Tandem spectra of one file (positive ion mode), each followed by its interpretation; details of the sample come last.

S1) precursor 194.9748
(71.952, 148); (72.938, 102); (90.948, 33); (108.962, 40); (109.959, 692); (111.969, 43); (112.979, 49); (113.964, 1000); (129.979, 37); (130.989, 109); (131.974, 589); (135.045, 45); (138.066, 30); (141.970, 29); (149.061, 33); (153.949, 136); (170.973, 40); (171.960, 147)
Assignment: Reads as inorganic or metal-containing ion. Estimated probability 0.80. RT 18 s.

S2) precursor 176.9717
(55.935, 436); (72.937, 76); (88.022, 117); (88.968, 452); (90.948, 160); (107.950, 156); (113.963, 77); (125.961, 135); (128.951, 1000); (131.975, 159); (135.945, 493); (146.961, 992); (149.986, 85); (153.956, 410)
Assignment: Reads as inorganic or metal-containing ion. Estimated probability 0.80. RT 65 s.

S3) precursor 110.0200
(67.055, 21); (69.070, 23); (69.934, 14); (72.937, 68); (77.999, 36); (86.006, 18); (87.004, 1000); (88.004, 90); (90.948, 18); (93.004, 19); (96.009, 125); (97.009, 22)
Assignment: Probably not a sample metabolite as such: magnesium adduct ion, MgC2H4N3O+. A better scan would help confirm this. Estimated probability 0.90. RT 43 s.

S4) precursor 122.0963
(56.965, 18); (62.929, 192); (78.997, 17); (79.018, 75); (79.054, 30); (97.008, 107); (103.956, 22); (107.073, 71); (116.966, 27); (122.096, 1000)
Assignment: Tentative composition C8H12N+. RT 72 s.

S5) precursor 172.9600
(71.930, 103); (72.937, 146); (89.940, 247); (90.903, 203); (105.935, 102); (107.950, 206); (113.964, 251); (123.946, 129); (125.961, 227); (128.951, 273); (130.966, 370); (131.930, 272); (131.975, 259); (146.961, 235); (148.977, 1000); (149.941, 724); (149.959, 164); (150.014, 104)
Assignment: Reads as inorganic or metal-containing ion. Estimated probability 0.80. RT 22 s.

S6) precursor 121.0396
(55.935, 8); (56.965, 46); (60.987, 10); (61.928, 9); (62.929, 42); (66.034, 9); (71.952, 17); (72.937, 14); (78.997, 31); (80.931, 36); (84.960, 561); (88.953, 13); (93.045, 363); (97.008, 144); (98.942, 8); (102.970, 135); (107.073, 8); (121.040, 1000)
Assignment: The ion is C6H5N2O+. RT 20 s.

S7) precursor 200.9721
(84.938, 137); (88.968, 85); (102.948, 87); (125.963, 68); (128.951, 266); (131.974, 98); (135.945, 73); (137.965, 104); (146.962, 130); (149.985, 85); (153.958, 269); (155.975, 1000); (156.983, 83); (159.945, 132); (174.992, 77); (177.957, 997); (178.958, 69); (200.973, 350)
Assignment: Reads as inorganic or metal-containing ion. Estimated probability 0.80. RT 48 s.

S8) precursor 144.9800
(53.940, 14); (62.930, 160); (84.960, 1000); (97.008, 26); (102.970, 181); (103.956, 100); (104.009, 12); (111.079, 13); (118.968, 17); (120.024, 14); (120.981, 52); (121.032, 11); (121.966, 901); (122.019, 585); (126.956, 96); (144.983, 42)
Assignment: Reads as inorganic or metal-containing ion. Estimated probability 0.80. RT 63 s.

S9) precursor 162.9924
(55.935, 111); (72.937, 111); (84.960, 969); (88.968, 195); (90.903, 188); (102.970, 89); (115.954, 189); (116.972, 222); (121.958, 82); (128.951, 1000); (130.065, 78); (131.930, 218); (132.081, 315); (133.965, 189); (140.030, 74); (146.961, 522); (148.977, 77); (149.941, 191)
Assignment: Reads as inorganic or metal-containing ion. Estimated probability 0.80. RT 21 s.

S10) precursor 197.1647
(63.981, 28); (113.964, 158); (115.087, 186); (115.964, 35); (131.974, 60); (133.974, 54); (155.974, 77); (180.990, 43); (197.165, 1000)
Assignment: Tentative composition C11H21N2O+. RT 69 s.

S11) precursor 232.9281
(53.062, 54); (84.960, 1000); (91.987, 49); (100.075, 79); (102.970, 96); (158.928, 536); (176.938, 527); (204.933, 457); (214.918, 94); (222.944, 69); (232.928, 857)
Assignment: Reads as inorganic or metal-containing ion. Estimated probability 0.80. RT 18 s.

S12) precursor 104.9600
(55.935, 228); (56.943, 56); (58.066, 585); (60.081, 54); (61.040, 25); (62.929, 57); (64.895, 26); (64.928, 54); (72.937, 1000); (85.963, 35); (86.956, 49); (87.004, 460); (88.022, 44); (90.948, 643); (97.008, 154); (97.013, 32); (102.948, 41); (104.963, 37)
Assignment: Reads as inorganic or metal-containing ion. Estimated probability 0.80. RT 19 s.

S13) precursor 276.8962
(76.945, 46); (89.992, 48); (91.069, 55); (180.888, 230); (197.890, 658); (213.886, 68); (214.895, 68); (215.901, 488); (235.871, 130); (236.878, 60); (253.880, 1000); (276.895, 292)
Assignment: Reads as inorganic or metal-containing ion. Estimated probability 0.80. RT 64 s.

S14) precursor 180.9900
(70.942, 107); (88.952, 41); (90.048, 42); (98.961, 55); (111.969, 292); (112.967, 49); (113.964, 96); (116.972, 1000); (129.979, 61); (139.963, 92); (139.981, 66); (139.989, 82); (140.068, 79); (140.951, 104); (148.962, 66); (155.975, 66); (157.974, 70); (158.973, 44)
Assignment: Reads as inorganic or metal-containing ion. Estimated probability 0.80. RT 31 s.

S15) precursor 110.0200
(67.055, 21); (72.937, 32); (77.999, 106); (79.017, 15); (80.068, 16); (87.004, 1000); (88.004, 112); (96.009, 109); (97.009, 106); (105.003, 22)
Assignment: Probably not a sample metabolite as such: magnesium adduct ion, MgC2H4N3O+. A better scan would help confirm this. Estimated probability 0.90. RT 74 s.

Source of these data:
Instrument: Q Exactive
Run type: blank
Project: ONR Primary - Rat - fecal
